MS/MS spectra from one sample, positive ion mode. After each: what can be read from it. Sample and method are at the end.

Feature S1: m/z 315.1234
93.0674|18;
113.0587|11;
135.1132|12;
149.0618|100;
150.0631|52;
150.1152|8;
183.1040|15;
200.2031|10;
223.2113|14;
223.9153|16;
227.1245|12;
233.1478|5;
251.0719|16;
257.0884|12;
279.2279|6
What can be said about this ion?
Ion formula probably C18H19O5+. A better scan would help confirm this. Some main peaks are unassigned, so the spectrum may be mixed. Eluted at 1.1 min.

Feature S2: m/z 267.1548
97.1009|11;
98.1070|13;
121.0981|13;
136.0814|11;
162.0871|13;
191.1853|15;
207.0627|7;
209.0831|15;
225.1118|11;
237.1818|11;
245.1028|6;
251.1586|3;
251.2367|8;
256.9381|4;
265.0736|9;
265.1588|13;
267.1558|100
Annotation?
Ion formula probably C13H24NaO4+. A better scan would help confirm this. Eluted at 1.1 min.

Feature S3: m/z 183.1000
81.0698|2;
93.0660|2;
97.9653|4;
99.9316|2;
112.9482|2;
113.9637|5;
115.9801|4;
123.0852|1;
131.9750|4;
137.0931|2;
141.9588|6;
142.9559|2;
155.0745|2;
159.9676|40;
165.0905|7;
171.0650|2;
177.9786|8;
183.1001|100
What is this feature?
Reads as inorganic or metal-containing ion. (p = 0.80). Eluted at 1.3 min.

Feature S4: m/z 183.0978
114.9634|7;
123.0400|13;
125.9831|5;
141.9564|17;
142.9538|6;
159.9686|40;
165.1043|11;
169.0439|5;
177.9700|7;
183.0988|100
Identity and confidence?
Ion formula probably C6H11N6O+. A better scan would help confirm this. Eluted at 1.4 min.

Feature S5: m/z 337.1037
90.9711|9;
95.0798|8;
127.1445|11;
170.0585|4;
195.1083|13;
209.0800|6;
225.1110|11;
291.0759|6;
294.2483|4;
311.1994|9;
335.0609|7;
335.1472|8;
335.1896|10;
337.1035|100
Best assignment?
Ion formula probably C18H18NaO5+. This ion alone may not settle the call. Eluted at 1.4 min.

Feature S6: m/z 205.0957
144.0819|2;
146.0595|6 = C9H8NO+ (loss of C2H5NO);
159.0931|6;
188.0707|100 = C11H10NO2+ (loss of NH3);
189.0729|13;
205.0967|33 = precursor
Identity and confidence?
[M+H]+ of C11H12N2O2, probably Tryptophan, NC(Cc1c[nH]c2ccccc12)C(=O)O. Class: Indoles and derivatives. (p = 0.78). Eluted at 1.4 min.
Chance of each structure for C11H12N2O2 [M+H]+: Tryptophan, NC(Cc1c[nH]c2ccccc12)C(=O)O 0.78 | something else 0.22

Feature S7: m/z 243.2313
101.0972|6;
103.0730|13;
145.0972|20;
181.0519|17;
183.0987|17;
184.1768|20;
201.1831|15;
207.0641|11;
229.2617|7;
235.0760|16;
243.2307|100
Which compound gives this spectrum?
Ion C15H31O2+, likely [M+H]+ of C15H30O2; structure open. Eluted at 1.4 min.

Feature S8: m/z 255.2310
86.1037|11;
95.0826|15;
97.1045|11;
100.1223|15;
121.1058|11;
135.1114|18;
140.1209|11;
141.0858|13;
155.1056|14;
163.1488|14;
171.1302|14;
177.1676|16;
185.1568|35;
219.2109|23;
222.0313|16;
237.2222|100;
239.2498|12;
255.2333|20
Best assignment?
Ion C16H31O2+, likely [M+H]+ of C16H30O2; structure open. Some main peaks are unassigned, so the spectrum may be mixed. Eluted at 1.5 min.

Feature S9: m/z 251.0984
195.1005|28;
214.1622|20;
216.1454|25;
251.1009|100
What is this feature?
Ion formula probably C10H16N2NaO4+. A better scan would help confirm this. Eluted at 1.5 min.

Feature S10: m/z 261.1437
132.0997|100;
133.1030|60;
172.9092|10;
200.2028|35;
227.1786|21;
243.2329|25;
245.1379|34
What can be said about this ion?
Ion formula C11H21N2O5+; adduct and structure open. A better scan would help confirm this. Eluted at 1.6 min.

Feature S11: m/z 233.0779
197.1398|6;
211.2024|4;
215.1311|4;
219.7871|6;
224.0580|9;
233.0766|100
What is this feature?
Ion formula probably C11H14NaO4+. A better scan would help confirm this. Eluted at 1.6 min.

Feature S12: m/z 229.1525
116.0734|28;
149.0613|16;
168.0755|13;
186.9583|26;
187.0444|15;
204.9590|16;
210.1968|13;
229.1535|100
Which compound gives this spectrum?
Ion formula probably C11H21N2O3+. A better scan would help confirm this. Eluted at 1.6 min.

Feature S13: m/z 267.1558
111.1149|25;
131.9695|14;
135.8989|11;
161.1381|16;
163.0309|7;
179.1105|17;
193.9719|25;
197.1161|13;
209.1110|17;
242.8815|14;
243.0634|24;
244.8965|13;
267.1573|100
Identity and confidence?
Ion formula probably C13H24NaO4+. A better scan would help confirm this. Some main peaks are unassigned, so the spectrum may be mixed. Eluted at 1.7 min.

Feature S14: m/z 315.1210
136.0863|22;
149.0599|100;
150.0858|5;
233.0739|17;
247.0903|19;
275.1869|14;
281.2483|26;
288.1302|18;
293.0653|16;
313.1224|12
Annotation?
Ion formula probably C18H19O5+. A better scan would help confirm this. Some main peaks are unassigned, so the spectrum may be mixed. Eluted at 1.7 min.

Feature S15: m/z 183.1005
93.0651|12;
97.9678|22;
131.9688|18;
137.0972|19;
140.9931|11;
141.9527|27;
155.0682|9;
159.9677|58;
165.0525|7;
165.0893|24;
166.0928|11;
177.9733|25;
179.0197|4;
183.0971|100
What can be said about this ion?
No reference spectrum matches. No formula scored well. Losses from the precursor: H2O to 165.0893, C2H4 to 155.0682. Eluted at 1.7 min.

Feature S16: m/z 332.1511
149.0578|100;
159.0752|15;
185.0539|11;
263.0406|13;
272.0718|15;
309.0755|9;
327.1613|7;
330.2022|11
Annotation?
Ion formula probably C18H22NO5+. A better scan would help confirm this. Some main peaks are unassigned, so the spectrum may be mixed. Eluted at 1.8 min.

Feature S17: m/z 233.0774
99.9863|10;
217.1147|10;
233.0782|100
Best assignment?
Ion formula probably C11H14NaO4+. A better scan would help confirm this. Eluted at 1.9 min.

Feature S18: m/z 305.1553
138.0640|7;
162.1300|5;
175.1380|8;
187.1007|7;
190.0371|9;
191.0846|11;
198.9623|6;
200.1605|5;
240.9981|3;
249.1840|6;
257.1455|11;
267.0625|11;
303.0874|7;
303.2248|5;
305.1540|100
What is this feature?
Ion formula probably C12H26NaO7+. This ion alone may not settle the call. Eluted at 1.9 min.

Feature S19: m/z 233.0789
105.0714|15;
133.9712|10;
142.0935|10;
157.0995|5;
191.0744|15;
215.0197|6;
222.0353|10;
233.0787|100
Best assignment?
Ion formula probably C11H14NaO4+. A better scan would help confirm this. Eluted at 1.9 min.

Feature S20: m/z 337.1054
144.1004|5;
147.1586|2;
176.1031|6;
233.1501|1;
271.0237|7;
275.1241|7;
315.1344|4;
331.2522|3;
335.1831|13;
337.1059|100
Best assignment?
Ion formula probably C18H18NaO5+. This ion alone may not settle the call. Eluted at 2.0 min.

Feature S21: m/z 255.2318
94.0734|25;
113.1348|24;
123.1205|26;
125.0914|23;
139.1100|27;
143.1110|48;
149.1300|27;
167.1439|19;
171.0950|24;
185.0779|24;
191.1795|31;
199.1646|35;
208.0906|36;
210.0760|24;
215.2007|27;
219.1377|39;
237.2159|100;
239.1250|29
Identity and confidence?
Ion C16H31O2+, likely [M+H]+ of C16H30O2; structure open. Some main peaks are unassigned, so the spectrum may be mixed. Eluted at 2.0 min.

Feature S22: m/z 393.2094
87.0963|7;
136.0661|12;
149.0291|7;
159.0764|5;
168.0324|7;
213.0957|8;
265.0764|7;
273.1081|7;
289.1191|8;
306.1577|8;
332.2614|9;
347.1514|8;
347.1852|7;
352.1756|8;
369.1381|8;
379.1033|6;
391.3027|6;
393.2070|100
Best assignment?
Ion formula probably C16H34NaO9+. This ion alone may not settle the call. Eluted at 2.1 min.

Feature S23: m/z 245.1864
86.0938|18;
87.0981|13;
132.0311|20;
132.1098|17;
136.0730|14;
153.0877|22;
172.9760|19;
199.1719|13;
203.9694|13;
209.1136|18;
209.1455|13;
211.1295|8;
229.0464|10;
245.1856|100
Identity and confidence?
Ion formula C12H25N2O3+; adduct and structure open. A better scan would help confirm this. Some main peaks are unassigned, so the spectrum may be mixed. Eluted at 2.1 min.

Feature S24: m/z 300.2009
89.0611|12;
93.0640|7;
133.0862|11 = C6H13O3+ (loss of C6H17NO4);
143.1016|8;
163.0726|6;
171.1176|7;
177.1115|11;
183.1093|6;
187.1586|6;
197.0568|8;
226.0886|9;
239.1315|7;
256.2547|7;
257.2681|10;
268.2630|6;
281.1446|8;
283.1729|100 = C12H27O7+ (loss of NH3);
284.1776|14
Identity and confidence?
Ion formula probably C12H30NO7+. This ion alone may not settle the call. (p = 0.75). Eluted at 2.1 min.

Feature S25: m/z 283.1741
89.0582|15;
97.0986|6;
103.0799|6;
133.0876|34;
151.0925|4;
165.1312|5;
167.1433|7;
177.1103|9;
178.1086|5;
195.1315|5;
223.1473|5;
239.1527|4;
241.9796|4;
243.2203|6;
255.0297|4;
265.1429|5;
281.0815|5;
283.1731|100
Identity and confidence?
Ion formula C12H27O7+; adduct and structure open. Eluted at 2.1 min.

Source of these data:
Organism: Homo sapiens
Acquired on: maXis
Preparation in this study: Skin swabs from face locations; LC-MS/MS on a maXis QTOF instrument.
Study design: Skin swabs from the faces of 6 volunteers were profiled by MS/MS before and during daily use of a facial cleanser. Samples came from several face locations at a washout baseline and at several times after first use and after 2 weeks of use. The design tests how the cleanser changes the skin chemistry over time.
Run details: material: facial skin swab; treatment: Colgate facial cleanser; time: day 1, 24 hours after first use
Study: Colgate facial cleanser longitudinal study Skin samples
Keywords: Facial cleanser, skin, temporal
